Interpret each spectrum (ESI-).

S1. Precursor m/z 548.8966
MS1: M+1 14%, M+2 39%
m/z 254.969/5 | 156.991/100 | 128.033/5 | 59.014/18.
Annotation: Reads as salt cluster ion (C6H8O14F6P2Na3-). Confidence 0.84. tR 4.8 min.

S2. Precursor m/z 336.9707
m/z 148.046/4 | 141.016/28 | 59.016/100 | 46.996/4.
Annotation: Reads as salt cluster ion (C8H12O8NaK2-). Confidence 0.82. tR 4.7 min.

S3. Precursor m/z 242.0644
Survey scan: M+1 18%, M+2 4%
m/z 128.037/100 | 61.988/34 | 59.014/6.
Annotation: Best ion formula, uncertain: C8H13NNaO6-. This ion alone may not settle the call. Some main peaks are unassigned, so the spectrum may be mixed. tR 4.7 min.

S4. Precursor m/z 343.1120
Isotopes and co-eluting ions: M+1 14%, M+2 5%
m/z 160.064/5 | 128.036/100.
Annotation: Ranked ion formulas (unconfirmed): C18H19N2O3S- 0.55. The first would be C18H20N2O3S as [M-H]-. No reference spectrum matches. tR 4.7 min.

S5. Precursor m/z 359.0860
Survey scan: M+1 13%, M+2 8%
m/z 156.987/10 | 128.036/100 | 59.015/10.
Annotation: Small ions: 59.015 C2H3O2-. Ranked ion formulas (unconfirmed): C13H19N4O4S2- 0.20. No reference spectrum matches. tR 4.7 min.

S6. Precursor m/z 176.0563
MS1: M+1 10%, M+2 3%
m/z 102.058/33 | 100.038/33 | 84.008/33 [C3H2NO2- loss of C3H8O3] | 74.025/67 [C2H4NO2-] | 71.016/67 | 66.029/33 | 60.045/33 [C2H6NO-] | 58.030/100 [C2H4NO-] | 43.017/67 | 42.033/67 [C2H4N-].
Annotation: Best ion formula, uncertain: C6H10NO5-. This scan alone may not settle the call. Confidence 0.84. tR 4.7 min.
Ranked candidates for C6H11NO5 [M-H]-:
14% N-(2-hydroxyethyl)iminodiacetic acid, O=C(O)CN(CCO)CC(=O)O
8% 3-hydroxy-2-(3-hydroxypropanoylamino)propanoic acid, O=C(CCO)NC(CO)C(=O)O
3% O=C(O)CNC(=O)COCCO (in silico)
75% none of these

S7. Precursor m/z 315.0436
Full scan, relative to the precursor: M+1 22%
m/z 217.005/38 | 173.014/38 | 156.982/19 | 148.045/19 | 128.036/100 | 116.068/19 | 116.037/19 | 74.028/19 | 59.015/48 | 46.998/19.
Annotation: Small ions: 59.015 C2H3O2-. No formula scored well. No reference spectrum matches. tR 4.7 min.

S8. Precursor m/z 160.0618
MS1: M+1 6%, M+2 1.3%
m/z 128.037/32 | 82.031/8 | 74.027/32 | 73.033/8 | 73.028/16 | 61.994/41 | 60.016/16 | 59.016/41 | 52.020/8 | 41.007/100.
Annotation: Composition C6H10NO4-; not identified further. Some main peaks are unassigned, so the spectrum may be mixed. tR 4.7 min.

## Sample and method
Species: Homo sapiens
MS platform: ABI Sciex 6600 TripleTOF
Sample: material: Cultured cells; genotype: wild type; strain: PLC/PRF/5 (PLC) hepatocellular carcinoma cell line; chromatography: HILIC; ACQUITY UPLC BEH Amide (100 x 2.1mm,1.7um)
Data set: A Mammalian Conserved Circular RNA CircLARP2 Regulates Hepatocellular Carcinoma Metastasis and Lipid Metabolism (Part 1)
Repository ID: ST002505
